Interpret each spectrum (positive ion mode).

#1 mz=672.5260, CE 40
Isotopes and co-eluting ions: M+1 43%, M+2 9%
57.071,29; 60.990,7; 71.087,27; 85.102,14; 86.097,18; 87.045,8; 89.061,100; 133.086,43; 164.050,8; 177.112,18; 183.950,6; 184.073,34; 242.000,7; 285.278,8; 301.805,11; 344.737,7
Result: Small ions: 89.061 C4H9O2+, 87.045 C4H7O2+, 86.097 C5H12N+, 85.102 C6H13+, 71.087 C5H11+, 57.071 C4H9+. Observed at 164 s.

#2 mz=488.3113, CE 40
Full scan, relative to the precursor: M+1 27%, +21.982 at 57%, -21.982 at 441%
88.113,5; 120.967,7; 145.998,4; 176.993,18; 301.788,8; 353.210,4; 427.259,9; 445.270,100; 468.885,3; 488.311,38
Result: The ion is C23H48NNaO6P+. Observed at 165 s.

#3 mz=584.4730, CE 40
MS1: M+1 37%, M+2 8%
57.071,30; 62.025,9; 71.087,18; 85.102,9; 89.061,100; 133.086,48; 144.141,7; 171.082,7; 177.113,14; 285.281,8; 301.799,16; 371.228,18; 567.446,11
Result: [M+NH4]+ of C30H62O9; a weak lead is CCCCCCCCCCCCCCOCCOCCOCCOCCOCCOCCOCCOCCO or something close to it. Class: Organooxygen compounds. Observed at 167 s.
Fragment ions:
- 57.071 C4H9+
- 71.087 C5H11+
- 85.102 C6H13+
- 89.061 C4H9O2+
- 133.086 C6H13O3+
- 171.082 C12H11O+
- 177.113 C8H17O4+
- 285.281 C18H37O2+
Ranked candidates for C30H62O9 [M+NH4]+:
- CCCCCCCCCCCCCCOCCOCCOCCOCCOCCOCCOCCOCCO: 0.42
- other: 0.58

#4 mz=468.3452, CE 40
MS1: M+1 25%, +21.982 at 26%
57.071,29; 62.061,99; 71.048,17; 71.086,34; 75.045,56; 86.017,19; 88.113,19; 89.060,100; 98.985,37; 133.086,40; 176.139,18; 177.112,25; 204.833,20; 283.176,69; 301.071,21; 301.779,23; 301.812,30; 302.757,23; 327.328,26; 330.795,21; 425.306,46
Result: Tentatively the lipid LPE O-18:0 (C23H50NO6P, [M+H]+). Observed at 168 s.
Fragment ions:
- 57.071 C4H9+
- 62.061 C2H8NO+
- 71.086 C5H11+
- 75.045 C3H7O2+
- 88.113 C5H14N+
- 98.985 H4O4P+
- 327.328 C21H43O2+
- 425.306 C21H46O6P+ loss of C2H5N

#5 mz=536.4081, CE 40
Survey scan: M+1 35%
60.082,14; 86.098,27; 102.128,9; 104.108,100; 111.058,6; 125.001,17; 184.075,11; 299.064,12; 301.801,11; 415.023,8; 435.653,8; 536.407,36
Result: Probably LPC O-20:1, C28H58NO6P, as [M+H]+. Observed at 169 s.
Fragment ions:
- 60.082 C3H10N+
- 86.098 C5H12N+
- 102.128 C6H16N+
- 104.108 C5H14NO+
- 125.001 C2H6O4P+
- 184.075 C5H15NO4P+
- 536.407 C28H59NO6P+ precursor

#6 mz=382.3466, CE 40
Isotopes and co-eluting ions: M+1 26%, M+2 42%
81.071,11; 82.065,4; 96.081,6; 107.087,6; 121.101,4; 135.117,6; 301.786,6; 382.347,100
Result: Best ion formula, uncertain: C27H44N+. Observed at 170 s.
Fragment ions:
- 81.071 C6H9+
- 82.065 C5H8N+
- 96.081 C6H10N+
- 107.087 C8H11+
- 121.101 C9H13+
- 135.117 C10H15+
- 382.347 C27H44N+ precursor
Ranked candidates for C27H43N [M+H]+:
- C=C(C#N)CC(CCC(C)C1CC2C3CC4CCCC4(C)C3CC12C)C(C)C: 0.22
- C=C1CCC2C3CCC4CC(=CCC5CCN(C)C5)CCC4(C)C3CCC12C: 0.03
- other: 0.75

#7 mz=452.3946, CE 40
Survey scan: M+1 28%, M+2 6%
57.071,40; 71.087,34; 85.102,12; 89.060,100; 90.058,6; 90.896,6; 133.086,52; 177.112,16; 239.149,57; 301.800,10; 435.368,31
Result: [M+NH4]+ of C24H50O6; probably CCCCCCCCCCCCCCOCCOCCOCCOCCOCCO or a near isomer. Class: Organooxygen compounds. Observed at 171 s.
Fragment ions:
- 57.071 C4H9+
- 71.087 C5H11+
- 85.102 C6H13+
Ranked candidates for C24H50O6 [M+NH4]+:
- CCCCCCCCCCCCCCOCCOCCOCCOCCOCCO: 0.73
- other: 0.27

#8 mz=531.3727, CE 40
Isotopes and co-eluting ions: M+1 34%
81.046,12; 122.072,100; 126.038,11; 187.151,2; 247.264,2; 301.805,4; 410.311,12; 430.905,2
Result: Small ions: 122.072 C6H8N3+, 81.046 C4H5N2+. Observed at 171 s.

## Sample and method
Species: Homo sapiens
Mass spectrometer: Thermo Q Exactive HF hybrid Orbitrap
Sample: treatment: mock infection (DMEM only); time: 4 days; strain: A549; material: A549 cells
Dataset: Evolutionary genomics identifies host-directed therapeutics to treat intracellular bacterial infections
